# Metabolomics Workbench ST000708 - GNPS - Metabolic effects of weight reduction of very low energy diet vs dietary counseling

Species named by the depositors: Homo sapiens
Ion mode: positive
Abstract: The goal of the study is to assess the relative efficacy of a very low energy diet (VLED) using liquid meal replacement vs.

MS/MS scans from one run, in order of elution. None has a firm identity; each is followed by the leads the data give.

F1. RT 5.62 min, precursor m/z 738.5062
184.072, 6 (C5H15NO4P+); 554.496, 3; 555.492, 20 (C34H68O3P+); 597.487, 100 (C39H65O4+); 679.488, 30; 738.500, 46 (precursor)
Result: Ion formula probably C41H73NO8P+.

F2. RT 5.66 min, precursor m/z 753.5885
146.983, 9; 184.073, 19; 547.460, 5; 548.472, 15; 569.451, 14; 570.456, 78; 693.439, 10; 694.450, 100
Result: Ion formula probably C43H82N2O6P+.

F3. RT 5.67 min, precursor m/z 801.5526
203.143, 5 (C14H19O+); 219.174, 100 (C15H23O+); 728.461, 6 (C44H62N3O6+ (loss of C4H11N)); 784.524, 34 (C48H70N3O6+ (loss of NH3)); 801.550, 78 (precursor)
Result: Tentatively Irganox 3114, CC(C)(C)c1cc(Cn2c(=O)n(Cc3cc(C(C)(C)C)c(O)c(C(C)(C)C)c3)c(=O)n(Cc3cc(C(C)(C)C)c(O)c(C(C)(C)C)c3)c2=O)cc(C(C)(C)C)c1O (C48H69N3O6, [M+NH4]+).
Ranked candidates for C48H69N3O6 [M+NH4]+: Irganox 3114, CC(C)(C)c1cc(Cn2c(=O)n(Cc3cc(C(C)(C)C)c(O)c(C(C)(C)C)c3)c(=O)n(Cc3cc(C(C)(C)C)c(O)c(C(C)(C)C)c3)c2=O)cc(C(C)(C)C)c1O (0.66) | none of these (0.34)

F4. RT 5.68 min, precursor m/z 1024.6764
264.272, 4; 502.494, 10; 520.511, 51; 520.553, 2; 538.523, 7; 538.542, 6; 682.544, 3 (C36H76NO10+); 682.611, 3; 844.585, 5; 844.627, 16 (C50H86NO9+); 844.676, 2; 962.556, 3; 1006.662, 58 (C52H96NO17+ (loss of H2O)); 1024.678, 100 (precursor)
Result: Tentatively iGb3Cer d18:1/16:0, CCCCCCCCCCCCCC=CC(O)C(COC1OC(CO)C(OC2OC(CO)C(O)C(OC3OC(CO)C(O)C(O)C3O)C2O)C(O)C1O)NC(=O)CCCCCCCCCCCCCCC or a related isomer (C52H97NO18, [M+H]+). Class: Sphingolipids.
Ranked candidates for C52H97NO18 [M+H]+: CCCCCCCCCCCCCC=CC(O)C(COC1OC(CO)C(OC2OC(CO)C(OC3OC(CO)C(O)C(O)C3O)C(O)C2O)C(O)C1O)NC(=O)CCCCCCCCCCCCCCC (0.27) | iGb3Cer d18:1/16:0, CCCCCCCCCCCCCC=CC(O)C(COC1OC(CO)C(OC2OC(CO)C(O)C(OC3OC(CO)C(O)C(O)C3O)C2O)C(O)C1O)NC(=O)CCCCCCCCCCCCCCC (0.07) | CCCCCCCCCCCCCC=CC(O)C(COC1OC(COC2OC(COC3OC(CO)C(O)C(O)C3O)C(O)C(O)C2O)C(O)C(O)C1O)NC(=O)CCCCCCCCCCCCCCC (0.04) | none of these (0.62)

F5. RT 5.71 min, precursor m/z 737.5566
554.490, 15; 678.487, 23 (C37H70NNaO6P+ (loss of C3H9N)); 737.555, 100 (precursor)
Result: C40H79N2NaO6P+; most likely C40H79N2O6P as [M+Na]+. No structure assigned.

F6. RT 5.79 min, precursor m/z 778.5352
146.981, 1 (C2H5NaO4P+); 184.073, 1; 573.488, 2; 595.470, 11; 719.460, 14 (C39H69NaO8P+ (loss of C3H9N)); 778.535, 100 (precursor)
Result: Ion formula probably C42H78NNaO8P+.

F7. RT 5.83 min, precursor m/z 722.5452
184.078, 2; 280.261, 1 (C16H35NNaO+); 462.805, 2; 502.494, 8; 503.499, 1; 520.512, 9; 652.425, 1; 656.414, 1; 682.452, 3; 693.008, 7; 693.483, 1; 693.510, 1; 693.541, 1; 697.490, 1; 720.252, 1; 722.545, 100 (precursor)
Result: Ion formula probably C40H78NNaO6P+. Another ion of the same compound would help confirm this.

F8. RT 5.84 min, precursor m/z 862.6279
264.268, 25 (C18H34N+); 502.496, 13 (C34H64NO+); 520.507, 90 (C34H66NO2+); 538.517, 15 (C34H68NO3+); 682.561, 5 (C40H76NO7+); 844.612, 100 (C46H86NO12+ (loss of H2O)); 862.623, 95 (precursor)
Result: A weak lead: Hex2Cer 34:1;O2, C46H87NO13, [M+H]+.

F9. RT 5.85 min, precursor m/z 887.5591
184.072, 3; 341.305, 13 (C21H41O3+); 583.316, 4; 627.533, 100 (C41H71O4+); 704.556, 5; 704.578, 4; 887.565, 33 (precursor)
Result: A weak lead: PI 38:4, C47H83O13P, [M+H]+.

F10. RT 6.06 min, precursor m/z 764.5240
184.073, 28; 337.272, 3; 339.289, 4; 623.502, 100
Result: Composition C43H75NO8P+; not identified further.

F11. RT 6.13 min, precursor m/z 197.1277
57.074, 7; 58.075, 6; 67.058, 4; 68.016, 5; 72.940, 5; 95.088, 6; 99.077, 3; 105.033, 4 (C7H5O+ (loss of C3H12N2O)); 110.016, 4; 112.045, 10; 113.035, 84 (C4H5N2O2+ (loss of C6H12)); 113.071, 6 (C5H9N2O+ (loss of C5H8O)); 113.948, 5; 113.957, 3; 114.947, 14; 137.069, 4; 138.053, 3; 138.069, 4; 141.073, 10; 141.093, 17; 151.113, 3; 154.109, 7; 154.974, 6; 155.081, 63 (C7H11N2O2+ (loss of C3H6)); 155.118, 21 (C8H15N2O+ (loss of C2H2O)); 155.975, 14; 156.013, 3; 167.096, 5; 169.096, 6 (C8H13N2O2+ (loss of C2H4)); 179.147, 10; 197.128, 100 (precursor)
Result: Ion formula probably C10H17N2O2+. This spectrum alone may not be enough to confirm it.

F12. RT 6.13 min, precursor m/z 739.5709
556.507, 15; 598.490, 1; 680.496, 30 (C37H72NNaO6P+ (loss of C3H9N)); 739.570, 100 (precursor)
Result: C40H81N2NaO6P+; most likely C40H81N2O6P as [M+Na]+. No structure assigned.

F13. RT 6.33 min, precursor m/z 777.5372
163.017, 1; 184.065, 1; 184.077, 1 (C12H10NO+); 185.080, 1 (C9H13O4+); 443.254, 2; 478.327, 14 (C24H49NO6P+); 479.327, 1 (C23H48N2O6P+); 502.327, 16 (C26H49NO6P+); 503.341, 1; 575.491, 3; 575.532, 2; 576.512, 2 (C33H71NO4P+); 605.187, 1; 605.541, 2; 637.417, 2 (C31H62N2O9P+); 649.430, 5; 649.469, 1; 649.919, 1; 664.241, 1; 664.269, 2; 737.433, 1; 737.464, 1; 775.033, 1; 775.542, 2; 777.539, 100 (precursor)
Result: Ion formula probably C40H78N2O10P+. This scan alone may not settle the call.

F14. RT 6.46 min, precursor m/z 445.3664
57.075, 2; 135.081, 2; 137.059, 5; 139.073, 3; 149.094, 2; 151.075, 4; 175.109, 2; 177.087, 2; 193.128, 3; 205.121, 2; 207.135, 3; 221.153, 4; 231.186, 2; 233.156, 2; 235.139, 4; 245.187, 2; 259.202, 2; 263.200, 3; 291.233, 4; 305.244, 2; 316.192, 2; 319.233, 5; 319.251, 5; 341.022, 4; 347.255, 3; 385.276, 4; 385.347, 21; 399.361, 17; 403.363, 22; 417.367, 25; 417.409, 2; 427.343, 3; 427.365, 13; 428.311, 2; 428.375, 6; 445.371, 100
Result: Mass differences fit CH2O2 to 399.361. Small ions: 135.081 C9H11O+.

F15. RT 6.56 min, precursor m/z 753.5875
570.520, 16; 694.513, 29 (C38H74NNaO6P+ (loss of C3H9N)); 753.586, 100 (precursor)
Result: Probably SM 36:1;O2, C41H83N2O6P, as [M+Na]+.

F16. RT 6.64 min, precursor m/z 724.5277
203.178, 3 (C15H23+); 266.285, 3 (C18H36N+); 269.227, 2; 279.268, 2 (C19H35O+); 361.274, 56 (C23H37O3+); 364.261, 36; 484.282, 5 (C25H43NO6P+); 583.509, 18 (C39H67O3+); 706.516, 3 (C41H73NO6P+ (loss of H2O)); 724.528, 100 (precursor)
Result: A weak lead: PE O-36:5, C41H74NO7P, [M+H]+.
